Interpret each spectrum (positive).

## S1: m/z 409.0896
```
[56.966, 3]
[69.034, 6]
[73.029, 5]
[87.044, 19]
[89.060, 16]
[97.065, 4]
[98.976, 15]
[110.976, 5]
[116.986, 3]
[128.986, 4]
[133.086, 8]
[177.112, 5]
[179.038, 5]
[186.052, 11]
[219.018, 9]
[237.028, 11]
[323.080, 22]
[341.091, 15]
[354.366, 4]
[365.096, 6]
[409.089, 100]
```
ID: Small ions: 133.086 C6H13O3+, 97.065 C6H9O+, 89.060 C4H9O2+, 87.044 C4H7O2+. No formula scored well. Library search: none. Collision energy 27.5.

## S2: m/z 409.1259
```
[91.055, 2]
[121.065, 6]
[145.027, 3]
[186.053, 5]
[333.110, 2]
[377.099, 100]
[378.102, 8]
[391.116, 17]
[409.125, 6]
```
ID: Tentative composition C21H22NaO7+. (p = 0.88). Collision energy 27.5.
Peak assignments: 121.065 C8H9O+; 377.099 C20H18NaO6+; 391.116 C21H20NaO6+; 409.125 C21H22NaO7+ precursor

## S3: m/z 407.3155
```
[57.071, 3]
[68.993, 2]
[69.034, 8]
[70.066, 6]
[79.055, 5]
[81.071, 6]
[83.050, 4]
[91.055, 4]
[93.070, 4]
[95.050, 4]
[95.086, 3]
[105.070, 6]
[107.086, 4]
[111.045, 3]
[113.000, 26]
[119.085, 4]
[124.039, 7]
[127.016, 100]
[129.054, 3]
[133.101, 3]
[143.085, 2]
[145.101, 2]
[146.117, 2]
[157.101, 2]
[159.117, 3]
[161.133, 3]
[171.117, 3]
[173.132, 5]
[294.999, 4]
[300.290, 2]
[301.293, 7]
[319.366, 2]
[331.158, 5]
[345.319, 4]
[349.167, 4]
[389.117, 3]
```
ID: Small ions: 124.039 C6H6NO2+, 105.070 C8H9+, 81.071 C6H9+. No formula scored well. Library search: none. Collision energy 27.5.

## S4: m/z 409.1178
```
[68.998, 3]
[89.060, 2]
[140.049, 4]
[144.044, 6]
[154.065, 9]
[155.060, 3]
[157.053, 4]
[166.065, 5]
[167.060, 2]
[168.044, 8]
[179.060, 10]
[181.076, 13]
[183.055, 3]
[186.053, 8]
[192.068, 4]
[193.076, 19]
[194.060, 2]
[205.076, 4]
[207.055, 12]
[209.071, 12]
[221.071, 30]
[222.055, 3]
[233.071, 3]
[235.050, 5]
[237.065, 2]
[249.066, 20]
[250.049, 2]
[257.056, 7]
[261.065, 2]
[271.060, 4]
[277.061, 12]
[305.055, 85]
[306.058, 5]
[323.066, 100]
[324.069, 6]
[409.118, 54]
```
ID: Candidate ion formulas, none certain: C20H20F3N2O2S+, score 0.13. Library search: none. Collision energy 27.5.

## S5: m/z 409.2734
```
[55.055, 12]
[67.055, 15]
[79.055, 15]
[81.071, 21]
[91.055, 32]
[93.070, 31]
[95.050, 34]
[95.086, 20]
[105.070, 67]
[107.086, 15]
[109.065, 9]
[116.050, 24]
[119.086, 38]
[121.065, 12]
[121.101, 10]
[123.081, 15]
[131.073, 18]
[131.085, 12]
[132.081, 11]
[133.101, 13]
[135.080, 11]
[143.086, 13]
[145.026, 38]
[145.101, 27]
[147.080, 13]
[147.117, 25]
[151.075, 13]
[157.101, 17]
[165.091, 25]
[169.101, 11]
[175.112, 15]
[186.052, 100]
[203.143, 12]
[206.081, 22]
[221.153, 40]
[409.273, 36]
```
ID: Likely formula C27H36O3 ([M+H]+, ion C27H37O3+). (p = 0.77). Collision energy 27.5.
Chance of each structure for C27H36O3 [M+H]+: Apo-10'-violaxanthal, CC(C=CC=O)=CC=CC=C(C)C=CC=C(C)C=CC12OC1(C)CC(O)CC2(C)C 0.22; CC(C=CC=O)=CC=CC=C(C)C=CC=C(C)C1C=C2C(C)(C)CC(O)CC2(C)O1 (in silico) 0.05; CC(=O)CCCC(C)(C)C(=O)C=CC(C)=CC=CC(C)=CC=CC=C(C)C=CC=O 0.03; not listed 0.70
Peak assignments: 55.055 C4H7+; 67.055 C5H7+; 79.055 C6H7+; 81.071 C6H9+; 91.055 C7H7+; 93.070 C7H9+; 95.050 C6H7O+; 95.086 C7H11+; 105.070 C8H9+; 107.086 C8H11+; 109.065 C7H9O+; 119.086 C9H11+; 121.065 C8H9O+; 121.101 C9H13+; 123.081 C8H11O+; 131.085 C10H11+; 133.101 C10H13+; 135.080 C9H11O+; 143.086 C11H11+; 145.101 C11H13+; 147.080 C10H11O+; 147.117 C11H15+; 151.075 C9H11O2+; 157.101 C12H13+; 165.091 C10H13O2+; 169.101 C13H13+; 175.112 C12H15O+; 203.143 C14H19O+; 221.153 C14H21O2+; 409.273 C27H37O3+ precursor

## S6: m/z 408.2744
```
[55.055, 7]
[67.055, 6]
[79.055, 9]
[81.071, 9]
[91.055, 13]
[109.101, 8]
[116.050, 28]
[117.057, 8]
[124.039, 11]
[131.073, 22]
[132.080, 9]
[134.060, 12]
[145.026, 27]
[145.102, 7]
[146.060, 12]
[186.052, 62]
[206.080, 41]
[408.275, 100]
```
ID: Tentative composition C23H38NO5+. (p = 0.79). Collision energy 27.5.
Peak assignments: 55.055 C4H7+; 67.055 C5H7+; 79.055 C6H7+; 81.071 C6H9+; 91.055 C7H7+; 109.101 C8H13+; 116.050 C8H6N+; 117.057 C8H7N+•; 124.039 C6H6NO2+; 131.073 C9H9N+•; 132.080 C9H10N+; 134.060 C8H8NO+; 145.102 C11H13+; 146.060 C9H8NO+; 186.052 C8H10O5+•; 408.275 C23H38NO5+ precursor

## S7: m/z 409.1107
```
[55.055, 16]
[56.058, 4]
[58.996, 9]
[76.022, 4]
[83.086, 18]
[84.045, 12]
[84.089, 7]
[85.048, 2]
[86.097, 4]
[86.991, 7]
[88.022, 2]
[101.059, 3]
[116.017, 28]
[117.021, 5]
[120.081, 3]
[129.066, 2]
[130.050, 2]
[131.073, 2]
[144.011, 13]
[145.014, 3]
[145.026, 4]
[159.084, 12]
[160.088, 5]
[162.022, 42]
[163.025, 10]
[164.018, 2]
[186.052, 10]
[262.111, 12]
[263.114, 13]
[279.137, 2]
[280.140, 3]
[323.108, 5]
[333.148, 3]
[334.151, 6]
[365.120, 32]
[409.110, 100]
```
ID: Losses from the precursor: CO2 to 365.120. Small ions: 130.050 C5H8NO3+, 120.081 C8H10N+, 86.097 C5H12N+, 84.045 C4H6NO+, 83.086 C6H11+. No formula scored well. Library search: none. Collision energy 27.5.

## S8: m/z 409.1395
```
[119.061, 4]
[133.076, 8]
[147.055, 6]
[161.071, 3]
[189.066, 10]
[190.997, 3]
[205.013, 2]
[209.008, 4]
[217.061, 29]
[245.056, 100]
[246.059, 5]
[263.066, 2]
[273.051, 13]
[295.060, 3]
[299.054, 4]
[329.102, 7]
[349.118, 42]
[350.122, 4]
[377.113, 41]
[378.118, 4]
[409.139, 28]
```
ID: Likely formula C22H20N2O6 ([M+H]+, ion C22H21N2O6+). (p = 0.77). Collision energy 27.5.
Peak assignments: 133.076 C8H9N2+; 147.055 C8H7N2O+; 189.066 C10H9N2O2+; 217.061 C11H9N2O3+; 245.056 C12H9N2O4+; 273.051 C13H9N2O5+; 329.102 C18H17O6+; 349.118 C20H17N2O4+; 377.113 C21H17N2O5+; 409.139 C22H21N2O6+ precursor

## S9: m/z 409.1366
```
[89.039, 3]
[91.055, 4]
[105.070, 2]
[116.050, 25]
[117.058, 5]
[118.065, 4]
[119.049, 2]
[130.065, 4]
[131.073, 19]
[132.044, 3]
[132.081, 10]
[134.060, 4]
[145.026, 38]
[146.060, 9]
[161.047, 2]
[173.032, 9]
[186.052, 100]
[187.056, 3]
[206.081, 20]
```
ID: [M+H]+ of C20H19F3N2O4, probably Trifloxystrobin, CON=C(C(=O)OC)c1ccccc1CON=C(C)c1cccc(C(F)(F)F)c1. Likely class: Benzene and substituted derivatives. (p = 0.79). Collision energy 27.5.
Chance of each structure for C20H19F3N2O4 [M+H]+: Trifloxystrobin, CON=C(C(=O)OC)c1ccccc1CON=C(C)c1cccc(C(F)(F)F)c1 0.79; not listed 0.21
Peak assignments: 116.050 C8H6N+; 118.065 C8H8N+; 131.073 C9H9N+•; 132.081 C9H10N+; 145.026 C7H4F3+ from *c1cccc(C(F)(F)F)c1; 146.060 C9H8NO+; 173.032 C7H4F3N2+; 186.052 C9H7F3N+ from *N=C(C)c1cccc(C(F)(F)F)c1; 206.081 C11H12NO3+ from *Cc1ccccc1C(=NOC)C(=O)OC

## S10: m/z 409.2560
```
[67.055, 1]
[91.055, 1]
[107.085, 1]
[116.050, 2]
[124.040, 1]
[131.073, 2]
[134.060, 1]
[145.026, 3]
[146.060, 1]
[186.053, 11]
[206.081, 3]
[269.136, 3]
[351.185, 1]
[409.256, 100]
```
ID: Small ions: 124.040 C6H6NO2+, 116.050 C8H6N+, 107.085 C8H11+, 91.055 C7H7+. No formula scored well. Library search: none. Collision energy 27.5.

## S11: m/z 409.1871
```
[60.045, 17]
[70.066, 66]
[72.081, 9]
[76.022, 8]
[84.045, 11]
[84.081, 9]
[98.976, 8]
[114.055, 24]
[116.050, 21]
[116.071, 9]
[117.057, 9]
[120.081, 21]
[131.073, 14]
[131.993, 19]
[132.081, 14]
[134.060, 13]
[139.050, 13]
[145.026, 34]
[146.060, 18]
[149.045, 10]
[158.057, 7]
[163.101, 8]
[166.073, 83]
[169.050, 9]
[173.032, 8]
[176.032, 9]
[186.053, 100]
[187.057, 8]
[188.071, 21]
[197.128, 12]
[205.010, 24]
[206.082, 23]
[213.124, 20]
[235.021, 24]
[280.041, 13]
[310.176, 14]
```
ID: Small ions: 169.050 C8H9O4+, 166.073 C6H8N5O+, 139.050 C6H7N2O2+, 132.081 C9H10N+, 120.081 C8H10N+, 116.071 C5H10NO2+, 116.050 C8H6N+, 114.055 C5H8NO2+, 84.081 C5H10N+, 84.045 C4H6NO+, 72.081 C4H10N+. No formula scored well. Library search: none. Collision energy 27.5.

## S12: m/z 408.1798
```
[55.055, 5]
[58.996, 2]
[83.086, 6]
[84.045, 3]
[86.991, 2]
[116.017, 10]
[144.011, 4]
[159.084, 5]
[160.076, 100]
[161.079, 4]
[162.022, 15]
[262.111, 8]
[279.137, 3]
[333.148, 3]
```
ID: Tentative composition C16H30N3O7S+. (p = 0.53). Collision energy 27.5.
Chance of each structure for C16H29N3O7S [M+H]+: CCCC(CCO)SCC(NC(=O)CCC(N)C(=O)O)C(=O)NCC(=O)O 0.35; not listed 0.65
Peak assignments: 55.055 C4H7+; 83.086 C6H11+; 116.017 C4H6NOS+; 144.011 C5H6NO2S+; 159.084 C8H15OS+; 160.076 C10H10NO+; 162.022 C5H8NO3S+; 262.111 C11H20NO4S+

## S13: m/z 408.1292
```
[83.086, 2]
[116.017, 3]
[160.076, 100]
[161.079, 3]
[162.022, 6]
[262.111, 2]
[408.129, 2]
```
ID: Candidate ion formulas, none certain: C20H26NO4S2+, score 0.18. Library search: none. Collision energy 27.5.

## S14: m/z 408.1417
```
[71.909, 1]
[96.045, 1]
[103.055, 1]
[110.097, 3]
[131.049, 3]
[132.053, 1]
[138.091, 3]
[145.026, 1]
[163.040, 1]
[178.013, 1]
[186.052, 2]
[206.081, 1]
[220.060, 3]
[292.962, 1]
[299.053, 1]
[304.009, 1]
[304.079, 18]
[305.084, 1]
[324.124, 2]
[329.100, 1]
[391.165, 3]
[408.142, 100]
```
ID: Small ions: 138.091 C8H12NO+, 110.097 C7H12N+. Candidate ion formulas, none certain: C21H21F3NO4+, score 0.39; C21H23NNaO6+, score 0.13. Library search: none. Collision energy 27.5.

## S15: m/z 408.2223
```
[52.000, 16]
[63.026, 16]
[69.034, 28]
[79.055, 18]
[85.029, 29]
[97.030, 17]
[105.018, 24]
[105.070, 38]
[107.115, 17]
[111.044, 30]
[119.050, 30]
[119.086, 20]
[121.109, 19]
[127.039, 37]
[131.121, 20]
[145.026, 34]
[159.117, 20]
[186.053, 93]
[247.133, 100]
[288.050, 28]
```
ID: Small ions: 159.117 C12H15+, 127.039 C6H7O3+, 119.086 C9H11+, 111.044 C6H7O2+, 105.070 C8H9+, 105.018 C3H5O4+, 79.055 C6H7+. No formula scored well. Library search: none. Collision energy 27.5.

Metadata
Source given for the study: Scutellaria barbata
Instrument: Q Exactive
Title: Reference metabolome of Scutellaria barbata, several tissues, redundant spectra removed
